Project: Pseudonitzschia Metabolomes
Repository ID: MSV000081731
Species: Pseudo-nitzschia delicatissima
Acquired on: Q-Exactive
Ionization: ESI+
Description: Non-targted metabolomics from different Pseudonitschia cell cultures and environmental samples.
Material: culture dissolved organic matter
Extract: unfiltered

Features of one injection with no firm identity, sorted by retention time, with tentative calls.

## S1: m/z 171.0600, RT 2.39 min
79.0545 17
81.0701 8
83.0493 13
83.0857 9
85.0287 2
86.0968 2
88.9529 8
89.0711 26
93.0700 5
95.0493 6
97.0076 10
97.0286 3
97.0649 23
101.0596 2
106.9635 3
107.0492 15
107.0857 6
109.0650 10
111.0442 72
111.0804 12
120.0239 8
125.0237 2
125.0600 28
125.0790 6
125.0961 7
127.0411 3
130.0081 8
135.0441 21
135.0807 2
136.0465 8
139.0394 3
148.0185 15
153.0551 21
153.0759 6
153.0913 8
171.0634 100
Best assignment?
Small ions: 111.0804 C7H11O+, 109.0650 C7H9O+, 107.0492 C7H7O+, 97.0649 C6H9O+, 95.0493 C6H7O+, 93.0700 C7H9+, 83.0857 C6H11+, 83.0493 C5H7O+, 81.0701 C6H9+, 79.0545 C6H7+.

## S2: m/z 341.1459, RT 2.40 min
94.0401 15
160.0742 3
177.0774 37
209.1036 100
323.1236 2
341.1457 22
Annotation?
Formula candidates: C14H21N4O6+ 0.78. The first would be C14H20N4O6 as [M+H]+. Under C14H21N4O6+: peaks explained: 209.1036 C9H13N4O2+, 177.0774 C8H9N4O+, 94.0401 C4H4N3+. Mass differences fit C5H8O4 to 209.1036.

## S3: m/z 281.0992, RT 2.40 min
120.0656 11 C4H10NO3+
122.0714 3
123.0793 5
136.0620 100 C5H6N5+
162.0413 74 C6H4N5O+
165.0775 5 C7H9N4O+
249.1356 2
263.1393 2
Which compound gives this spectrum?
Tentatively 3-hydroxy-2-(7H-purin-6-ylcarbamoylamino)butanoic acid, CC(O)C(NC(=O)Nc1ncnc2nc[nH]c12)C(=O)O (C10H12N6O4, [M+H]+).
Ranked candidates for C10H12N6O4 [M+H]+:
  66% 3-hydroxy-2-(7H-purin-6-ylcarbamoylamino)butanoic acid, CC(O)C(NC(=O)Nc1ncnc2nc[nH]c12)C(=O)O
  34% none of these

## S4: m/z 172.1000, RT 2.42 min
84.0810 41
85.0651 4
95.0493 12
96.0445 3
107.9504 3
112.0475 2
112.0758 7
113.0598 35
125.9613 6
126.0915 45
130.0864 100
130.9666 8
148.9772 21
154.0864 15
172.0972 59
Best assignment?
No confident match or formula.

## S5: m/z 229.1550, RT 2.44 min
86.0966 56 C5H12N+
116.0708 100 C5H10NO2+
229.1549 13 precursor
What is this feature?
Tentatively H-Ile-Pro-OH, CCC(C)C(N)C(=O)N1CCCC1C(=O)O or a related isomer (C11H20N2O3, [M+H]+).
Ranked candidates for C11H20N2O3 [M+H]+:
  18% H-Ile-Pro-OH, CCC(C)C(N)C(=O)N1CCCC1C(=O)O
  14% Leucylproline, CC(C)CC(N)C(=O)N1CCCC1C(=O)O
  68% none of these

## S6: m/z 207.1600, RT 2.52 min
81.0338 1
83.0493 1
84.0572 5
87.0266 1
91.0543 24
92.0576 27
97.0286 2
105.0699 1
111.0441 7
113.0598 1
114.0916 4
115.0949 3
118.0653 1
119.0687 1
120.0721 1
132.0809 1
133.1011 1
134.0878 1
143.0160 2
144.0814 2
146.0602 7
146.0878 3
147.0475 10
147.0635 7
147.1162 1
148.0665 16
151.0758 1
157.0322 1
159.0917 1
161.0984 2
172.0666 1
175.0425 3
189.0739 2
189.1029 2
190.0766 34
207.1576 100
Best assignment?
Unassigned.

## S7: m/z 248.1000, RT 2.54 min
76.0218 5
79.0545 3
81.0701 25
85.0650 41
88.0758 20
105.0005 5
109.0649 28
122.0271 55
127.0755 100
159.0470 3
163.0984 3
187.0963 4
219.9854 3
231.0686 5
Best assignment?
Small ions: 127.0755 C7H11O2+, 109.0649 C7H9O+, 88.0758 C4H10NO+, 85.0650 C5H9O+, 81.0701 C6H9+.

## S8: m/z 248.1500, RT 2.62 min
76.0218 5
79.0545 2
81.0701 23 C6H9+
85.0650 40 C5H9O+
88.0758 23 C4H10NO+
105.0006 5
109.0649 27 C7H9O+
122.0271 50
127.0755 100 C7H11O2+
155.0709 2
159.0477 4
187.0965 5 C9H15O4+ (loss of C2H7NO)
231.0687 5
248.1487 5 precursor
What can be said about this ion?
Ion C11H22NO5+, likely [M+H]+ of C11H21NO5; structure open.
Ranked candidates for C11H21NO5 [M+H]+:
  19% O=C(O)CCCCCC(=O)OCCNCCO (in silico)
  7% 7-[bis(2-hydroxyethyl)amino]-7-oxoheptanoic acid, O=C(O)CCCCCC(=O)N(CCO)CCO
  74% none of these

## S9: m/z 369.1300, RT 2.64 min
85.0650 3
86.0966 2
87.0554 3
88.0394 2
124.0759 4
126.0221 12
130.0864 6
136.0756 4
142.0865 10
145.0860 12 C7H13O3+
153.0330 3
166.0864 3
175.1194 2
180.0327 17
184.0971 19
197.0593 16 C13H9O2+
207.0437 21
223.0388 2
244.1183 4
291.0994 2
309.1112 100 C14H22KO5+ (loss of C2H4O2)
338.1822 3
351.1186 6
What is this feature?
Ion formula probably C16H26KO7+. This ion alone may not settle the call.

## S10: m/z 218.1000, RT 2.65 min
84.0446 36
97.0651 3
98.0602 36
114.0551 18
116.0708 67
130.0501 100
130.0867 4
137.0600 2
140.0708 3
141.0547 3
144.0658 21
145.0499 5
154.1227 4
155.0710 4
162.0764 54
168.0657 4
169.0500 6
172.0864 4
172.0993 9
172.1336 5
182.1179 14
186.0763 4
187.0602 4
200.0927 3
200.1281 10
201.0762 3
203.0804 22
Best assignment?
Formula candidates: C7H17NNaO5+ 0.31. Small ions: 162.0764 C6H12NO4+, 144.0658 C6H10NO3+.

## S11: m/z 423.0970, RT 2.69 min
99.0552 5 C4H7N2O+
103.0210 1
122.0713 2
142.0862 2
159.0587 11 C6H11N2OS+
174.0587 2
175.0536 3 C6H11N2O2S+
184.0968 2
201.0692 2
205.0237 2
213.0671 30
223.0516 2
239.0453 2
261.1248 1
269.0566 30 C9H14N2NaO4S+
295.1063 5 C10H20N2O6P+
303.1368 22
325.1194 61 C13H22N2NaO4S+ (loss of H3PO4)
343.1308 28 C13H24N2NaO5S+ (loss of HPO3)
359.1154 1
387.1107 2
405.0794 2
405.1288 6
423.0949 100 precursor
Best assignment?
[M+Na]+ of C13H25N2O8PS, probably S-acetylphosphopantotheine, CC(=O)SCCNC(=O)CCNC(=O)C(O)C(C)(C)COP(=O)(O)O. Likely class: Carboxylic acids and derivatives.
Ranked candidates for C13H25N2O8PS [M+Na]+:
  74% S-acetylphosphopantotheine, CC(=O)SCCNC(=O)CCNC(=O)C(O)C(C)(C)COP(=O)(O)O
  26% none of these

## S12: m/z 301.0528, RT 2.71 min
79.0543 2 C6H7+
84.0448 2
89.0595 2 C4H9O2+
93.0704 2 C7H9+
95.0492 2 C6H7O+
105.0700 2 C8H9+
109.0651 2 C7H9O+
111.0441 4 C6H7O2+
118.9586 2
119.0858 2
121.0649 2 C8H9O+
133.0655 2
135.0803 3
137.0971 2
153.0546 2 C8H9O3+
163.0749 2
168.0652 2
171.0267 19 C5H8NaO5+
175.0757 4
177.0914 3
180.1025 2
183.9476 2
191.0706 6
201.0397 11 C8H9O6+
205.0858 2
211.0954 2
219.0646 3
223.0975 2
237.0744 4
238.1075 2
255.1391 2
265.1067 3
269.0272 2 C9H10NaO8+ (loss of CH4O)
283.0807 3
283.1259 2
301.0534 100 precursor
Identity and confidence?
Ion formula probably C10H14NaO9+. This ion alone may not settle the call.

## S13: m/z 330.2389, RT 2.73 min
83.0856 1
84.0806 1
86.0968 2
100.1122 54 C6H14N+
110.0602 6 C6H8NO+
111.0438 2
116.0708 7 C5H10NO2+
123.0796 1
126.0548 1
128.0705 2
130.0866 3 C6H12NO2+
134.0609 1
138.0925 1
139.0868 2 C7H11N2O+
152.0696 2
158.0274 1
163.0758 2
164.0709 2
165.0663 2
166.0615 7 C7H8N3O2+
182.0815 28
187.1087 3 C8H15N2O3+
187.1450 6 C9H19N2O2+
198.0884 6 C10H14O4+•
209.1652 20 C12H21N2O+
214.1075 8 C10H16NO4+
223.0595 1
227.1756 9 C12H23N2O2+
277.1065 2
294.1699 2
302.2133 2
312.1087 3
312.1804 9
312.2276 2
330.2390 100 precursor
Identity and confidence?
Ion C16H32N3O4+, likely [M+H]+ of C16H31N3O4; structure open. Likely class: Carboxylic acids and derivatives.

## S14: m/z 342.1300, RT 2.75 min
84.0447 3
95.0241 11 C4H3N2O+
113.0347 100 C4H5N2O2+
122.0710 8 C6H8N3+
123.0796 5
150.0665 18 C7H8N3O+
184.0737 6
210.0876 64 C9H12N3O3+
306.0987 3
319.0154 2
324.1087 6
324.1469 4
Best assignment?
Ion formula probably C14H20N3O7+.

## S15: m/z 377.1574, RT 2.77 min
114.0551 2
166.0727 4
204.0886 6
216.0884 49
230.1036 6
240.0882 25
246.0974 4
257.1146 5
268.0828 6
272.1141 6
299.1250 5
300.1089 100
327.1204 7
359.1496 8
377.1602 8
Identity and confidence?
No annotation.
